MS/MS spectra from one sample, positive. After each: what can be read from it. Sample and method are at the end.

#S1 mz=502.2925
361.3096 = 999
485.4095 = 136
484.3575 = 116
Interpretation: Ion formula probably C25H45NO7P+. This scan alone may not settle the call. It comes off at 15.9 min.

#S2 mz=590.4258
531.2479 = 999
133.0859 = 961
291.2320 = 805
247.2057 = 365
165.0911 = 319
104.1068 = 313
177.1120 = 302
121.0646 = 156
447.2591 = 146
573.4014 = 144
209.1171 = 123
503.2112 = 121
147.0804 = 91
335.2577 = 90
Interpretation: Precursor loses NH3 to 573.4014. Fragments: 291.2320 C19H31O2+, 247.2057 C17H27O+, 165.0911 C10H13O2+. Composition C31H60NO9+; not identified further. It comes off at 15.9 min.

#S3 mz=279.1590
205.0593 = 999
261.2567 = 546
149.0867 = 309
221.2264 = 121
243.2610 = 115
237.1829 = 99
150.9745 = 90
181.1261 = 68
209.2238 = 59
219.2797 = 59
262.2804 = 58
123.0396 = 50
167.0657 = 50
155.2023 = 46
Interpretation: Composition C16H23O4+; not identified further. This scan alone may not settle the call. Some main peaks are unassigned, so the spectrum may be mixed. It comes off at 16.0 min.

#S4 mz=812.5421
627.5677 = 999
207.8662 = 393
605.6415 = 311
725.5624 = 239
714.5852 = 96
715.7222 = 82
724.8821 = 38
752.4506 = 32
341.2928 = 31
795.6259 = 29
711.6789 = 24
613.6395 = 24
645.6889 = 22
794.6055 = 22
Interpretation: Ion formula probably C44H79NO10P+. This scan alone may not settle the call. It comes off at 16.1 min.

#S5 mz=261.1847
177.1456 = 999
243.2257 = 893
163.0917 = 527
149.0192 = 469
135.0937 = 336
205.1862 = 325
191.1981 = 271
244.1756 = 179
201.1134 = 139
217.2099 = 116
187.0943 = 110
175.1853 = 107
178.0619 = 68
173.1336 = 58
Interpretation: Ion formula probably C17H25O2+. This scan alone may not settle the call. Some main peaks are unassigned, so the spectrum may be mixed. It comes off at 16.2 min.

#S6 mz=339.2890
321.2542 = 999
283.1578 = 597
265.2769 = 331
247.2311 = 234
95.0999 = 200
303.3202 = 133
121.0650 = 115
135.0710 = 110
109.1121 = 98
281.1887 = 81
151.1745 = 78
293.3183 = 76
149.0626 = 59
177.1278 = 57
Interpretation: Composition C21H39O3+; not identified further. This scan alone may not settle the call. Some main peaks are unassigned, so the spectrum may be mixed. It comes off at 16.2 min.

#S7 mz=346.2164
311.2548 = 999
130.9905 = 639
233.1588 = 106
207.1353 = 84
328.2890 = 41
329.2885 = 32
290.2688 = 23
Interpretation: Ion formula probably C24H28NO+. This scan alone may not settle the call. Some main peaks are unassigned, so the spectrum may be mixed. It comes off at 16.4 min.

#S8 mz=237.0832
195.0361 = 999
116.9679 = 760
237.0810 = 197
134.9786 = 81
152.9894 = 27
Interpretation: Likely calcium adduct ion: CaC8H21O3S+. It comes off at 16.4 min.

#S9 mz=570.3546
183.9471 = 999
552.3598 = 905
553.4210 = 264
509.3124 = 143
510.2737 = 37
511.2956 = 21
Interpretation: Composition C30H53NO7P+; not identified further. This scan alone may not settle the call. Some main peaks are unassigned, so the spectrum may be mixed. It comes off at 16.5 min.

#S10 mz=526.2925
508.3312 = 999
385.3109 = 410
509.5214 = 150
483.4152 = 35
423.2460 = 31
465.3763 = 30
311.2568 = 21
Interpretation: Composition C27H45NO7P+; not identified further. This scan alone may not settle the call. Some main peaks are unassigned, so the spectrum may be mixed. It comes off at 16.5 min.

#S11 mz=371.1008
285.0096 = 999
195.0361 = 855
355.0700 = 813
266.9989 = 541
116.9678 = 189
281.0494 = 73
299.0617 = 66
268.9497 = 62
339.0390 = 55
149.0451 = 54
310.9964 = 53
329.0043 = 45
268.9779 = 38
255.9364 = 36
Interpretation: Likely siloxane background ion. It comes off at 16.5 min.

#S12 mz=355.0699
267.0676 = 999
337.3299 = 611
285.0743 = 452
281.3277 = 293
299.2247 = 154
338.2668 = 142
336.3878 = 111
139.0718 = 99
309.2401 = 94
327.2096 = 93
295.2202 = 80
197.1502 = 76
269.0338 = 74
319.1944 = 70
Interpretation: Likely siloxane background ion. This scan alone may not settle the call. It comes off at 16.5 min.

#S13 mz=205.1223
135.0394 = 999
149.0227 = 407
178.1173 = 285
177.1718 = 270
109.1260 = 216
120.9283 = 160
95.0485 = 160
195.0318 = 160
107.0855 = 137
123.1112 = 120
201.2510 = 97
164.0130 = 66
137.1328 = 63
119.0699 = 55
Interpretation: Composition C13H17O2+; not identified further. This scan alone may not settle the call. Some main peaks are unassigned, so the spectrum may be mixed. It comes off at 16.6 min.

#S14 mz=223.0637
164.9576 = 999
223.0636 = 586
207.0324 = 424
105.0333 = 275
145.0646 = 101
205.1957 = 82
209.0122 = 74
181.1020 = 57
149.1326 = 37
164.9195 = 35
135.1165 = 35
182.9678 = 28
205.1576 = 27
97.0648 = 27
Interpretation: Likely siloxane background ion. This scan alone may not settle the call. It comes off at 16.7 min.

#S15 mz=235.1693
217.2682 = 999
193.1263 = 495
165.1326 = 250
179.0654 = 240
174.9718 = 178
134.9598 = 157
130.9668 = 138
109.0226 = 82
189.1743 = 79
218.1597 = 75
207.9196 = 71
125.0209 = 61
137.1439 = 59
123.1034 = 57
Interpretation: Ion formula probably C15H23O2+. This scan alone may not settle the call. Some main peaks are unassigned, so the spectrum may be mixed. It comes off at 16.8 min.

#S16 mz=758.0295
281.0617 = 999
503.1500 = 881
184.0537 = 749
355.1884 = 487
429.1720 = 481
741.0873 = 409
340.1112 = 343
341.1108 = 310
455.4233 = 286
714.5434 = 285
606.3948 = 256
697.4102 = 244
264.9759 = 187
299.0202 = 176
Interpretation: Likely siloxane background ion. This scan alone may not settle the call. It comes off at 17.0 min.

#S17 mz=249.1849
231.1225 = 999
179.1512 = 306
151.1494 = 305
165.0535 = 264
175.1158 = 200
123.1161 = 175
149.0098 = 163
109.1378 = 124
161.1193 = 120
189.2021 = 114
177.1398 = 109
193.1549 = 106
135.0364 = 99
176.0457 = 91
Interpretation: Composition C16H25O2+; not identified further. This scan alone may not settle the call. Some main peaks are unassigned, so the spectrum may be mixed. It comes off at 17.0 min.

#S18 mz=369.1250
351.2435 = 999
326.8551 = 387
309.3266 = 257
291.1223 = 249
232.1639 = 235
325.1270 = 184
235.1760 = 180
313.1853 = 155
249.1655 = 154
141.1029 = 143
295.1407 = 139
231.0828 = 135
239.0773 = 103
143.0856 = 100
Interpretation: Composition C21H22O4P+; not identified further. This scan alone may not settle the call. Some main peaks are unassigned, so the spectrum may be mixed. It comes off at 17.1 min.

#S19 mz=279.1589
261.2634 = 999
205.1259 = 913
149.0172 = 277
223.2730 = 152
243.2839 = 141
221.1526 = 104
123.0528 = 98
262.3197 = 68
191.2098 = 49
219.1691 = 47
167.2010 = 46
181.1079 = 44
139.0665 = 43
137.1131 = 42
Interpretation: Ion formula probably C16H23O4+. Some main peaks are unassigned, so the spectrum may be mixed. It comes off at 17.1 min.

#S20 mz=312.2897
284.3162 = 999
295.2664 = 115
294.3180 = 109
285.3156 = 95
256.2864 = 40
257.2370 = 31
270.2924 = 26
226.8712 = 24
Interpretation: Ion formula probably C19H38NO2+. Some main peaks are unassigned, so the spectrum may be mixed. It comes off at 17.1 min.

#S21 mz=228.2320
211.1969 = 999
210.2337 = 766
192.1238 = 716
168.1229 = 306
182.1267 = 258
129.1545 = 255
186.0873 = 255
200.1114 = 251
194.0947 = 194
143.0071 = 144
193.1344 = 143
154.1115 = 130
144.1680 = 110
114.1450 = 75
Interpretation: Ion formula probably C14H30NO+. This scan alone may not settle the call. Some main peaks are unassigned, so the spectrum may be mixed. It comes off at 17.2 min.

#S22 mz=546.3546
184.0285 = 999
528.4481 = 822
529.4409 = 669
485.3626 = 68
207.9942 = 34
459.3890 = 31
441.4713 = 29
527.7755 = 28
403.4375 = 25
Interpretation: Ion formula probably C28H53NO7P+. This scan alone may not settle the call. Some main peaks are unassigned, so the spectrum may be mixed. It comes off at 17.3 min.

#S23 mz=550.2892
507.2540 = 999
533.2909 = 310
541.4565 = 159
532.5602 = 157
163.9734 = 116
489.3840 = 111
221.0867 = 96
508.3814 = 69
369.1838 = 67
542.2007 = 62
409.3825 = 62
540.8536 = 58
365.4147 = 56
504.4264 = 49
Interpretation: Composition C27H46NNaO7P+; not identified further. This scan alone may not settle the call. Some main peaks are unassigned, so the spectrum may be mixed. It comes off at 17.3 min.

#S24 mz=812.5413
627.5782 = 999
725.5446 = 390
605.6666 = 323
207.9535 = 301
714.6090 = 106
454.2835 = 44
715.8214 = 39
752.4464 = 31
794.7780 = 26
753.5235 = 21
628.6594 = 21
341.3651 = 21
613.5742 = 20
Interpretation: Ion formula probably C44H79NO10P+. This scan alone may not settle the call. It comes off at 17.4 min.

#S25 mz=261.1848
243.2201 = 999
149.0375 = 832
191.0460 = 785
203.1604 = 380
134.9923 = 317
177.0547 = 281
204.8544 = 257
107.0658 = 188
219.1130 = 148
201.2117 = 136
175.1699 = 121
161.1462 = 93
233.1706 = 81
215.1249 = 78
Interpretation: Composition C17H25O2+; not identified further. This scan alone may not settle the call. Some main peaks are unassigned, so the spectrum may be mixed. It comes off at 17.5 min.

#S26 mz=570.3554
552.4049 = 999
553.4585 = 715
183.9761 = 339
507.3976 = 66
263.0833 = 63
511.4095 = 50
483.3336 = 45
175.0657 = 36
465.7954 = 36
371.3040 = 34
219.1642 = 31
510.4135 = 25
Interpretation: Composition C30H53NO7P+; not identified further. This scan alone may not settle the call. Some main peaks are unassigned, so the spectrum may be mixed. It comes off at 17.5 min.

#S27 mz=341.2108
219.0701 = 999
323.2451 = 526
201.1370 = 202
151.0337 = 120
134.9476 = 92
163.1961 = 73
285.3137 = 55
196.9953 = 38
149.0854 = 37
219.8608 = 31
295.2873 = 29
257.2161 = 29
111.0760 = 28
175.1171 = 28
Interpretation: Composition C22H29O3+; not identified further. This scan alone may not settle the call. Some main peaks are unassigned, so the spectrum may be mixed. It comes off at 17.6 min.

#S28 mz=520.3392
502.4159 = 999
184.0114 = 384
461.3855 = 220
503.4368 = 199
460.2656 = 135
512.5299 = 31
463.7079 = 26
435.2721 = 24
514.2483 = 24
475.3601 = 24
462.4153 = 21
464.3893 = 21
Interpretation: Composition C26H51NO7P+; not identified further. This scan alone may not settle the call. Some main peaks are unassigned, so the spectrum may be mixed. It comes off at 17.6 min.

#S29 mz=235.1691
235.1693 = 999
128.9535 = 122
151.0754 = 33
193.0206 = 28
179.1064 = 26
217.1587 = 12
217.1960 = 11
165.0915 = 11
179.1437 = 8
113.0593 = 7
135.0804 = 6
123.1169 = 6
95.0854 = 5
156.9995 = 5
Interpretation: Precursor loses H2O to 217.1587, C4H8 to 179.1064. Main product ions: 217.1587 C15H21O+, 179.1064 C11H15O2+, 151.0754 C9H11O2+. Likely formula C15H22O2 ([M+H]+, ion C15H23O2+). It comes off at 17.8 min.

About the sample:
Source: Homo sapiens
MS platform: LTQ Orbitrap Velos
Preparation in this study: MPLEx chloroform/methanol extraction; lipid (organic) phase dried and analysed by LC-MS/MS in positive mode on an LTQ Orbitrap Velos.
Time: 0 hours
Treatment: MERS-CoV delta4b mutant infection
Method: lipidomics, positive mode
Material: Calu-3 2B4 cells
Study: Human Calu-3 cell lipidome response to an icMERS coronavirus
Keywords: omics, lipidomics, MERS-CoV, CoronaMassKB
